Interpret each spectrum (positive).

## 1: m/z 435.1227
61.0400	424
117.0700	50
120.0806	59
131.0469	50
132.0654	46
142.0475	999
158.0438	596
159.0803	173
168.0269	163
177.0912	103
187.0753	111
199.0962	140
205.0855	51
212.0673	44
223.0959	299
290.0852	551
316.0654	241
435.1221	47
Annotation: Likely N6-Threonylcarbamoyladenosine, CC(O)C(NC(=O)Nc1ncnc2c1ncn2C1OC(CO)C(O)C1O)C(=O)O (C15H20N6O8, [M+Na]+). Likely class: Purine nucleosides. RT = 117 s.
Chance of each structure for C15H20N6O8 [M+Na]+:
- 0.74 N6-Threonylcarbamoyladenosine, CC(O)C(NC(=O)Nc1ncnc2c1ncn2C1OC(CO)C(O)C1O)C(=O)O
- 0.26 none of these
Assigned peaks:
- 117.0700: C9H9+
- 120.0806: C8H10N+
- 131.0469: C7H8NaO+
- 132.0654: C5H10NO3+
- 142.0475: C4H9NNaO3+
- 159.0803: C11H11O+
- 168.0269: C5H7NNaO4+
- 177.0912: C11H13O2+
- 316.0654: C11H11N5NaO5+ (C4H9NO3 lost)
- 435.1221: C15H20N6NaO8+ precursor

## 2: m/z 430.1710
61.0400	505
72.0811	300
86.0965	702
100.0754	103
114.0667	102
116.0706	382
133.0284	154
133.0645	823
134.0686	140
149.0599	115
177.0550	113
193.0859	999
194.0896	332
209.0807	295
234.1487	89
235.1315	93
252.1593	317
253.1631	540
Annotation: By mass alone: 116.0706 C5H10NO2+, 86.0965 C5H12N+, 72.0811 C4H10N+. Commonly read as 86.0965 (leucine or isoleucine immonium), though other structures fit. RT = 123 s

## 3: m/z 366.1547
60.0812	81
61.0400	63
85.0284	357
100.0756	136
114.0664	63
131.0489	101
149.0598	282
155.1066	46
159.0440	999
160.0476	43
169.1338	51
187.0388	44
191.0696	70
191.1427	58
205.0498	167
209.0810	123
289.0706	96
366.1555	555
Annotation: C18H24NO7+; most likely C18H23NO7 as [M+H]+. No structure assigned. RT = 121 s.
Assigned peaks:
- 60.0812: C3H10N+
- 85.0284: C4H5O2+
- 100.0756: C5H10NO+
- 131.0489: C9H7O+
- 149.0598: C9H9O2+
- 155.1066: C9H15O2+
- 159.0440: C10H7O2+
- 187.0388: C11H7O3+ (C7H17NO4 lost)
- 191.0696: C11H11O3+ (C7H13NO4 lost)
- 191.1427: C13H19O+ (C5H5NO6 lost)
- 205.0498: C11H9O4+ (C7H15NO3 lost)
- 209.0810: C11H13O4+ (C7H11NO3 lost)
- 289.0706: C15H13O6+ (C3H11NO lost)
- 366.1555: C18H24NO7+ precursor

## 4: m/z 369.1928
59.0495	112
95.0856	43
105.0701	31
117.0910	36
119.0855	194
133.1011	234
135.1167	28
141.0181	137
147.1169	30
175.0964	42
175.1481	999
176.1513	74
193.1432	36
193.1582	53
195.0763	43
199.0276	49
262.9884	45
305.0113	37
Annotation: By mass alone: 133.1011 C10H13+, 119.0855 C9H11+, 59.0495 C3H7O+. Formula candidates: C16H33O7S+ (score 0.10, explains 84%). RT = 118 s

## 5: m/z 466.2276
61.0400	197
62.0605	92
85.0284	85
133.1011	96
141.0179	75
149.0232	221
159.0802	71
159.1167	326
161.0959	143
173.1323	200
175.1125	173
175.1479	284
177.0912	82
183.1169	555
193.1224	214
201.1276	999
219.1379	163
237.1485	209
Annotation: Formula candidates: C20H36NO11+ (score 0.90, explains 95%). Under C20H36NO11+: assigned ions: 237.1485 C14H21O3+, 219.1379 C14H19O2+, 201.1276 C14H17O+, 193.1224 C12H17O2+, 183.1169 C14H15+, 177.0912 C11H13O2+, 175.1479 C13H19+, 175.1125 C12H15O+, 173.1323 C13H17+, 161.0959 C11H13O+, 159.1167 C12H15+, 159.0802 C11H11O+, 149.0232 C8H5O3+, 141.0179 C6H5O4+, 133.1011 C10H13+, 85.0284 C4H5O2+. RT = 120 s

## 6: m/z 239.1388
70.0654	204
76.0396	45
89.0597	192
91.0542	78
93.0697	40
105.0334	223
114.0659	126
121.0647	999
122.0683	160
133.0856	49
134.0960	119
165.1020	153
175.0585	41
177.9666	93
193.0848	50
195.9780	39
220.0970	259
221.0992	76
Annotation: C12H19N2O3+; most likely C12H15NO3 as [M+NH4]+. No structure assigned. RT = 114 s.
Assigned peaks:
- 70.0654: C4H8N+ (C8H11NO3 lost)
- 76.0396: C2H6NO2+ (C10H13NO lost)
- 91.0542: C7H7+ (C5H12N2O3 lost)
- 105.0334: C7H5O+ (C5H14N2O2 lost)
- 121.0647: C8H9O+ (C4H10N2O2 lost)
- 134.0960: C9H12N+ (C3H7NO3 lost)
- 165.1020: C9H13N2O+ (C3H6O2 lost)

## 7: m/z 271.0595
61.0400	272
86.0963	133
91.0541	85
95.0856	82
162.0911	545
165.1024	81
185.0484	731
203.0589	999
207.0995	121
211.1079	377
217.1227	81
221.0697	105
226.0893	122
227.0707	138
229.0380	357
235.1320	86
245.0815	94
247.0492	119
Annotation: Neutral losses: CO2 to 227.0707. By mass alone: 91.0541 C7H7+, 86.0963 C5H12N+. RT = 121 s

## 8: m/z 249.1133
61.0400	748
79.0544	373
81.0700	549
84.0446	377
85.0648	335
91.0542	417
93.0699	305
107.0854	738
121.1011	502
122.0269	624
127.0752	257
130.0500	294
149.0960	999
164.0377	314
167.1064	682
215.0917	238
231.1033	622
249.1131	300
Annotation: Neutral losses: H2O to 231.1033. By mass alone: 149.0960 C10H13O+, 127.0752 C7H11O2+, 121.1011 C9H13+, 107.0854 C8H11+, 93.0699 C7H9+, 91.0542 C7H7+, 85.0648 C5H9O+, 84.0446 C4H6NO+, 81.0700 C6H9+, 79.0544 C6H7+. Commonly read as 91.0542 (benzyl or tropylium), 84.0446 (glutamate or glutamine fragment), though other structures fit. RT = 115 s

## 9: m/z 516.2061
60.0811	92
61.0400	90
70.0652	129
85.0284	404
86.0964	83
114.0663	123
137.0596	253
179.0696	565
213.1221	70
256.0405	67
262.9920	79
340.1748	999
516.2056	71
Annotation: C23H34NO12+; most likely C23H33NO12 as [M+H]+. No structure assigned. RT = 120 s.
Chance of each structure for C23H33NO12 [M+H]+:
- 0.15 COc1cc(CCC(=O)OC(CC(=O)[O-])C[N+](C)(C)C)ccc1OC1OC(C(=O)O)C(O)C(O)C1O (in silico)
- 0.85 none of these
Assigned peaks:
- 60.0811: C3H10N+
- 70.0652: C4H8N+
- 85.0284: C4H5O2+
- 86.0964: C5H12N+
- 137.0596: C8H9O2+
- 179.0696: C10H11O3+
- 340.1748: C17H26NO6+ (C6H8O6 lost)
- 516.2056: C23H34NO12+ precursor

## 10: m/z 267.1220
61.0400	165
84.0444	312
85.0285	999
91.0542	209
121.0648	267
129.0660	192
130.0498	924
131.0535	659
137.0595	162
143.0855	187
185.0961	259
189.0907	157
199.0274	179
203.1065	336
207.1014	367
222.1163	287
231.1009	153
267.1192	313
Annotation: Ion formula probably C14H19O5+. RT = 114 s.
Assigned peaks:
- 85.0285: C4H5O2+ (C10H14O3 lost)
- 91.0542: C7H7+ (C7H12O5 lost)
- 121.0648: C8H9O+ (C6H10O4 lost)
- 137.0595: C8H9O2+ (C6H10O3 lost)
- 143.0855: C11H11+ (C3H8O5 lost)
- 185.0961: C13H13O+ (CH6O4 lost)
- 189.0907: C12H13O2+ (C2H6O3 lost)
- 203.1065: C13H15O2+ (CH2O2 + H2O lost)
- 207.1014: C12H15O3+ (C2H4O2 lost)
- 231.1009: C14H15O3+ (2 H2O lost)

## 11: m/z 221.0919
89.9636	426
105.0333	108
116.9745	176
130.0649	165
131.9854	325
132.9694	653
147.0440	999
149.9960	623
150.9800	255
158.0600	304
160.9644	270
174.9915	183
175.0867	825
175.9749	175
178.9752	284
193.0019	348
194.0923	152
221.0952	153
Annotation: C11H13N2O3+; most likely C11H12N2O3 as [M+H]+. No structure assigned. Much of the strong signal is not assigned to this ion. RT = 127 s

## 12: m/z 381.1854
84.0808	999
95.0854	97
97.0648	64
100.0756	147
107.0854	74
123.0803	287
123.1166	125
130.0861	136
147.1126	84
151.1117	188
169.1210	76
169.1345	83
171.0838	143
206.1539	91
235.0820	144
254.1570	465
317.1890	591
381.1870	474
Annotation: By mass alone: 151.1117 C10H15O+, 147.1126 C6H15N2O2+, 130.0861 C6H12NO2+, 123.1166 C9H15+, 123.0803 C8H11O+, 107.0854 C8H11+, 100.0756 C5H10NO+, 97.0648 C6H9O+, 95.0854 C7H11+, 84.0808 C5H10N+. Commonly read as 84.0808 (lysine or pipecolate immonium), though other structures fit. RT = 122 s

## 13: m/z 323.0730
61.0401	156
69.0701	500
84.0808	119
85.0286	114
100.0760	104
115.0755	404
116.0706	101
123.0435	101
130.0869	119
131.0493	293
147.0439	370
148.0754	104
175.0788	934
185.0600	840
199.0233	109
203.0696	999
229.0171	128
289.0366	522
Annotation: By mass alone: 116.0706 C5H10NO2+, 115.0755 C6H11O2+, 100.0760 C5H10NO+, 85.0286 C4H5O2+, 84.0808 C5H10N+, 69.0701 C5H9+. RT = 119 s

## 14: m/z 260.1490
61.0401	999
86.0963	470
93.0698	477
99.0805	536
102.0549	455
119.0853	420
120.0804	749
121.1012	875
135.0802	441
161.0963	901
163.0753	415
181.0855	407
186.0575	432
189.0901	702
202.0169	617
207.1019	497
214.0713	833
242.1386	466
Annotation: Ion formula probably C12H22NO5+. RT = 119 s.
Assigned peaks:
- 86.0963: C5H12N+ (C7H10O5 lost)
- 93.0698: C7H9+ (C5H13NO5 lost)
- 99.0805: C6H11O+ (C6H11NO4 lost)
- 102.0549: C4H8NO2+ (C8H14O3 lost)
- 119.0853: C9H11+ (C3H11NO5 lost)
- 120.0804: C8H10N+ (C4H12O5 lost)
- 121.1012: C9H13+ (C3H9NO5 lost)
- 135.0802: C9H11O+ (C3H11NO4 lost)
- 161.0963: C11H13O+ (CH9NO4 lost)
- 163.0753: C10H11O2+ (C2H11NO3 lost)
- 181.0855: C10H13O3+ (C2H9NO2 lost)
- 189.0901: C12H13O2+ (H9NO3 lost)
- 207.1019: C12H15O3+ (2 H2O + NH3 lost)
- 242.1386: C12H20NO4+ (H2O lost)

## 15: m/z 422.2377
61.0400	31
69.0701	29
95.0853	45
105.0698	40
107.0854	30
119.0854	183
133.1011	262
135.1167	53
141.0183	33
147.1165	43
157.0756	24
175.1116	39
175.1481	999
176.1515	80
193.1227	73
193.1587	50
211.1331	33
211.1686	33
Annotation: C19H36NO9+; most likely C19H32O9 as [M+NH4]+. No structure assigned. RT = 116 s.
Assigned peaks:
- 95.0853: C7H11+
- 119.0854: C9H11+
- 133.1011: C10H13+
- 135.1167: C10H15+
- 147.1165: C11H15+
- 175.1481: C13H19+
- 193.1227: C12H17O2+
- 193.1587: C13H21O+

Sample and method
Species: Homo sapiens
Acquired on: Q Exactive
Study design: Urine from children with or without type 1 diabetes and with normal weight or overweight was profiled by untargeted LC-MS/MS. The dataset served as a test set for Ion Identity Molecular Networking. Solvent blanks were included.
Material: urine
Method: C18 RP-UHPLC, positive mode, Q Exactive
Dataset: IIN - Seed Urine Data
